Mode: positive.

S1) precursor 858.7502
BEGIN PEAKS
559.514,152
561.524,552 = C37H69O3+
563.535,160
573.521,200 = C38H69O3+
575.536,122 = C38H71O3+
587.527,215 = C38H69NO3+•
599.513,421
823.735,90
840.954,147
841.782,1000
END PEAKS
Best ion formula, uncertain: C54H100NO6+. Class: Glycerolipids. tR 27.3 min.

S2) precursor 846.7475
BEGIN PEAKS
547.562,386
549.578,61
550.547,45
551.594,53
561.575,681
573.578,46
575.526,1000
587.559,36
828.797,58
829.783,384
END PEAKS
Best ion formula, uncertain: C53H100NO6+. A better scan would help confirm this. tR 27.3 min.

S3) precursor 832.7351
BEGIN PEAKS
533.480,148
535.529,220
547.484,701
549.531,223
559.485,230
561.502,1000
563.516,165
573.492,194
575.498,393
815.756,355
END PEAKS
Best ion formula, uncertain: C52H98NO6+. tR 27.3 min.

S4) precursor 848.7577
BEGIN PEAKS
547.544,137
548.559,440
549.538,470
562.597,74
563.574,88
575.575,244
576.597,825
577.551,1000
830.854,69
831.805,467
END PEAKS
Best ion formula, uncertain: C53H100NO6+. What was isolated is the M+2 isotope of that ion. tR 27.3 min.

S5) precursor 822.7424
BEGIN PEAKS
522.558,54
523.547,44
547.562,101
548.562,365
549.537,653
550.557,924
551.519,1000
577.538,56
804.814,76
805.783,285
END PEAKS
Best ion formula, uncertain: C51H98NO6+. What was isolated is the M+2 isotope of that ion. tR 27.4 min.

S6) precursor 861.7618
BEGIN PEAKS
564.661,161
575.549,292 = C37H71N2O2+
576.571,429 = C38H74NO2+
577.632,132
578.618,132
589.528,111 = C37H69N2O3+
590.596,165
825.765,127
843.731,1000 = C53H97NO6+•
844.818,715
END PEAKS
Best ion formula, uncertain: C53H101N2O6+. Another ion of the same compound would help confirm this. tR 27.4 min.

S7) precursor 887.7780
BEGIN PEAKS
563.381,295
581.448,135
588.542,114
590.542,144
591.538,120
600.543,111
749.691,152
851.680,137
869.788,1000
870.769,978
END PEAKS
Best ion formula, uncertain: C55H103N2O6+. Another ion of the same compound would help confirm this. tR 27.4 min.

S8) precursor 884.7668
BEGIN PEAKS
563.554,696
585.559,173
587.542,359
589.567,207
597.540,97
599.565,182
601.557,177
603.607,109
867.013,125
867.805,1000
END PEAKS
Best ion formula, uncertain: C56H102NO6+. tR 27.5 min.

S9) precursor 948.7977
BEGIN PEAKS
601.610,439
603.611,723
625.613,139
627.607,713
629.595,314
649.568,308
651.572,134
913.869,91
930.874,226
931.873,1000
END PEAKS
Best ion formula, uncertain: C61H106NO6+. tR 27.6 min.

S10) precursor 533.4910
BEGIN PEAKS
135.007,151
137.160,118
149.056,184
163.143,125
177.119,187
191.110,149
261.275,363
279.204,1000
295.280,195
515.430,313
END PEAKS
Best ion formula, uncertain: C35H65O3+. A better scan would help confirm this. tR 27.7 min.

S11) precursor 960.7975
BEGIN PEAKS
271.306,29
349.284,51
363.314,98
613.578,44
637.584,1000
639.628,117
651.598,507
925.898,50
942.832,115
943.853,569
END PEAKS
Ion formula C62H106NO6+; adduct and structure open. A better scan would help confirm this. tR 27.7 min.

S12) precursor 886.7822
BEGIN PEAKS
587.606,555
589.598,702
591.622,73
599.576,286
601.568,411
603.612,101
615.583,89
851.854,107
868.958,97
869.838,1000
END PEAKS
Best ion formula, uncertain: C56H104NO6+. tR 27.7 min.

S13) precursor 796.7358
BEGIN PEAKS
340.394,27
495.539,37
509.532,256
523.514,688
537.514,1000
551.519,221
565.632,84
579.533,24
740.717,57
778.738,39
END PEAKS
Ion formula C49H98NO6+; adduct and structure open. tR 27.7 min.

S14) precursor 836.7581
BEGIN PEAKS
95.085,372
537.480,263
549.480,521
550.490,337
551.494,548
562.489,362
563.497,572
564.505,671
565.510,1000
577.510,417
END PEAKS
Best ion formula, uncertain: C52H100NO6+. What was isolated is the M+2 isotope of that ion. tR 27.7 min.

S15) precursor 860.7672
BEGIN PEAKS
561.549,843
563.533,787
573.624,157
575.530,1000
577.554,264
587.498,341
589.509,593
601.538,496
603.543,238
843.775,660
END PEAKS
Ion formula C54H102NO6+; adduct and structure open. tR 27.8 min.

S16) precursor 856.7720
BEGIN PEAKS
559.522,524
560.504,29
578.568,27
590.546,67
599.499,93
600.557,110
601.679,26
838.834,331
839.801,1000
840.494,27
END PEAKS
Best ion formula, uncertain: C55H102NO5+. tR 27.8 min.

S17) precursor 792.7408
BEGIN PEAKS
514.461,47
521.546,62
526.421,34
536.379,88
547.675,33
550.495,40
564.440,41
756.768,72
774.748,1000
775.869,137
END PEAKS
Best ion formula, uncertain: C50H98NO5+. A better scan would help confirm this. tR 27.8 min.

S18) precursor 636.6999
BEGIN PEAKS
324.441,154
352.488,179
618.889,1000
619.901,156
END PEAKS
Reads as inorganic or metal-containing ion. A better scan would help confirm this. tR 27.9 min.

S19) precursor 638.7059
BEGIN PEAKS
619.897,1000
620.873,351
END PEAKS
Reads as inorganic or metal-containing ion. A better scan would help confirm this. tR 27.9 min.

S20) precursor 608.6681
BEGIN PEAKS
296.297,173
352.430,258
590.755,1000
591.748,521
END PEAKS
Reads as inorganic or metal-containing ion. tR 27.9 min.

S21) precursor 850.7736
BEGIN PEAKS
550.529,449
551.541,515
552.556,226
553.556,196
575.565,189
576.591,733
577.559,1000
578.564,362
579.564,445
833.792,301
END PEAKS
Ion formula C53H102NO6+; adduct and structure open. What was isolated is the M+2 isotope of that ion. tR 28.0 min.

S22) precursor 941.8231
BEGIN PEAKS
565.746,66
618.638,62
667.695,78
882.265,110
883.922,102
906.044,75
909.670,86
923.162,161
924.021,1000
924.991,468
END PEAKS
Best ion formula, uncertain: C59H109N2O6+. Another ion of the same compound would help confirm this. tR 28.0 min.

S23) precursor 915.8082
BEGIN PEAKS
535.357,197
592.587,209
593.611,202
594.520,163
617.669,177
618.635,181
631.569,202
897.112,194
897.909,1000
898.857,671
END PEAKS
Best ion formula, uncertain: C57H107N2O6+. Another ion of the same compound would help confirm this. tR 28.0 min.

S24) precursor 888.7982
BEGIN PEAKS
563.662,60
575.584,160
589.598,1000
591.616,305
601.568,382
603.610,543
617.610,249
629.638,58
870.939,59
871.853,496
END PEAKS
Best ion formula, uncertain: C56H106NO6+. tR 28.1 min.

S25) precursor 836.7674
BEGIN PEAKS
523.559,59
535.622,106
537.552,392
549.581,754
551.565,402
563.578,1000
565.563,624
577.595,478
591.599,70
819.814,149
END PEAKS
Ion formula C52H102NO6+; adduct and structure open. A better scan would help confirm this. tR 28.1 min.

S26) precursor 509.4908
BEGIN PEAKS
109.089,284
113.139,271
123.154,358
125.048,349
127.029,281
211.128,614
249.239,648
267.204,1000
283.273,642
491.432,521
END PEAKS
Unassigned. tR 28.1 min.

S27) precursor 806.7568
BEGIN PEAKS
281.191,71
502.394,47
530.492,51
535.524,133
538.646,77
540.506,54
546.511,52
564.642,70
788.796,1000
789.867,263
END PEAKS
Best ion formula, uncertain: C51H100NO5+. tR 28.2 min.

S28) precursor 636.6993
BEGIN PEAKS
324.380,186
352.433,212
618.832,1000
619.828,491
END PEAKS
Reads as inorganic or metal-containing ion. tR 28.2 min.

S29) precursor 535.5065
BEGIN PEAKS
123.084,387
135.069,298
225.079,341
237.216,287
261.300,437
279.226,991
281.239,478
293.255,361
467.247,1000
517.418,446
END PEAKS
Unknown. tR 28.2 min.

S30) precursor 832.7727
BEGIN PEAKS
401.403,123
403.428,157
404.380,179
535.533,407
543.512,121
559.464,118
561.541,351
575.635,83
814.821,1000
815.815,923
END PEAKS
Best ion formula, uncertain: C53H102NO5+. tR 28.2 min.

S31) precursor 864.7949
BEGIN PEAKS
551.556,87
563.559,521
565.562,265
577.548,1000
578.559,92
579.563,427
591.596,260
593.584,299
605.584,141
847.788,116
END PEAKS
Ion formula C54H106NO6+; adduct and structure open. A better scan would help confirm this. tR 28.3 min.

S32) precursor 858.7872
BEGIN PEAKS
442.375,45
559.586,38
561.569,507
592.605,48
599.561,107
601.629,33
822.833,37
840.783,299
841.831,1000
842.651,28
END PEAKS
Best ion formula, uncertain: C55H104NO5+. tR 28.3 min.

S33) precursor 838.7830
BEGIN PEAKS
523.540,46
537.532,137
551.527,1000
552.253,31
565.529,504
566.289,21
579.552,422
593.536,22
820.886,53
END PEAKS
Ion formula C52H104NO6+; adduct and structure open. tR 28.3 min.

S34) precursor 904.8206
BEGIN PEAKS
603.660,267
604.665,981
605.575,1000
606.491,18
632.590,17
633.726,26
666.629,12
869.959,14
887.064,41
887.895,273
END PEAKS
Best ion formula, uncertain: C57H108NO6+. What was isolated is the M+2 isotope of that ion. tR 28.4 min.

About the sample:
Source given for the study: soil microbial community
MS platform: LTQ Orbitrap Velos Pro
Run details: material: arid grassland soil; time: 90 min after wet-up; method: LC-MS/MS positive mode, reversed-phase lipidomics; treatment: rewetting with water to 19% gravimetric water
Data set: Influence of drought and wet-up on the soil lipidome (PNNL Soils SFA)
Tags: soil lipidomics, drought, wet-up
